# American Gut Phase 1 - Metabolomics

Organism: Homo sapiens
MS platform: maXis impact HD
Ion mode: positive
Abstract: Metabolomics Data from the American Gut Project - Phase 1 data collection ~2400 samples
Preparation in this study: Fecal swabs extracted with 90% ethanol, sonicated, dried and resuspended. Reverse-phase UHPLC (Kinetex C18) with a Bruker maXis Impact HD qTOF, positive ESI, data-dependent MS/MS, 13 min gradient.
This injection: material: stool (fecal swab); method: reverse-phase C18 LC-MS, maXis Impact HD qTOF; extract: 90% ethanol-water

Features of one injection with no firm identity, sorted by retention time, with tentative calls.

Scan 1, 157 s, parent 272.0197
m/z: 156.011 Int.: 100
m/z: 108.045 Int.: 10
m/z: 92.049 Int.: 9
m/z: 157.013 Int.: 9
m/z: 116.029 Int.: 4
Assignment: Low-mass fragments fit 92.049 C6H6N+. Candidate ion formulas, none certain: C8H11NNaO6S+ (score 0.36, explains 100%).

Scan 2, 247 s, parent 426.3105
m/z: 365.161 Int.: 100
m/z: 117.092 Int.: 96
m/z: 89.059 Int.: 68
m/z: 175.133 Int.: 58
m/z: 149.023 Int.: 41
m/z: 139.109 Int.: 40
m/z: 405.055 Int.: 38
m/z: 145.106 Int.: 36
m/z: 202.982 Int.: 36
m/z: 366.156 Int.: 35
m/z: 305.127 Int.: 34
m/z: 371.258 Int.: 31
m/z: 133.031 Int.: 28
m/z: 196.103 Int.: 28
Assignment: Low-mass fragments fit 117.092 C6H13O2+, 89.059 C4H9O2+.

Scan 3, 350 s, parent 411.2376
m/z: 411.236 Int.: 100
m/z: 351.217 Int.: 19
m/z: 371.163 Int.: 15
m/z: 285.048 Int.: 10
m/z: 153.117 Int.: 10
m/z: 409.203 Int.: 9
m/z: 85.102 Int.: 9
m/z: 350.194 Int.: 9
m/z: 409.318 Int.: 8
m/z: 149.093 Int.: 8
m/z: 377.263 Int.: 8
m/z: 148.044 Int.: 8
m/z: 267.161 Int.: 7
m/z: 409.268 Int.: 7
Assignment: Best ion formula, uncertain: C22H35O7+.

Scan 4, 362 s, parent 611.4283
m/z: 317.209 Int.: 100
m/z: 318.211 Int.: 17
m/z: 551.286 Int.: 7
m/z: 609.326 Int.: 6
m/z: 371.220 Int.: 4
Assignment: Best ion formula, uncertain: C36H60NaO6+.

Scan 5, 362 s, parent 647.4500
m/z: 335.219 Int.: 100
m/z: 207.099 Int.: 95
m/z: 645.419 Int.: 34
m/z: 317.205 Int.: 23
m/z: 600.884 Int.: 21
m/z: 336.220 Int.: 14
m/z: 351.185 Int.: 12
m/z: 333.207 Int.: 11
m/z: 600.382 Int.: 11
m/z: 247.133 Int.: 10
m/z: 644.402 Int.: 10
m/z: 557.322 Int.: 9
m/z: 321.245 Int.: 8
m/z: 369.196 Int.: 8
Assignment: Best ion formula, uncertain: C36H64NaO8+.
Peak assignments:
- 207.099 C10H16NaO3+
- 247.133 C15H19O3+
- 333.207 C20H29O4+
- 335.219 C18H32NaO4+

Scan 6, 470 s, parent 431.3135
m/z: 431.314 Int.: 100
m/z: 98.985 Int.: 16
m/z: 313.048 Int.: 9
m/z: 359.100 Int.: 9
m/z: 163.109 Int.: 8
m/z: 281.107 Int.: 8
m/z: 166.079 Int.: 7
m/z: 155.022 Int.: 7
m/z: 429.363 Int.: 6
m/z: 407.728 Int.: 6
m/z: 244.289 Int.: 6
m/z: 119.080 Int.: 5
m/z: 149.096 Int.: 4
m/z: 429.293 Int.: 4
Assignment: Best ion formula, uncertain: C25H44NaO4+. This ion alone may not settle the call.

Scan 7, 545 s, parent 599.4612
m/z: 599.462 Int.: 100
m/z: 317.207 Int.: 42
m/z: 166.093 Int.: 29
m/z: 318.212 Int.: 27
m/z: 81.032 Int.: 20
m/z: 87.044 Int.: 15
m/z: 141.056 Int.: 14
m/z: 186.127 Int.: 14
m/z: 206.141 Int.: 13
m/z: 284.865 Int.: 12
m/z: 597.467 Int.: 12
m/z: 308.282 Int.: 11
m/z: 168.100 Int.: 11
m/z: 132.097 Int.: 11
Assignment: Best ion formula, uncertain: C36H64NaO5+. This scan alone may not settle the call.
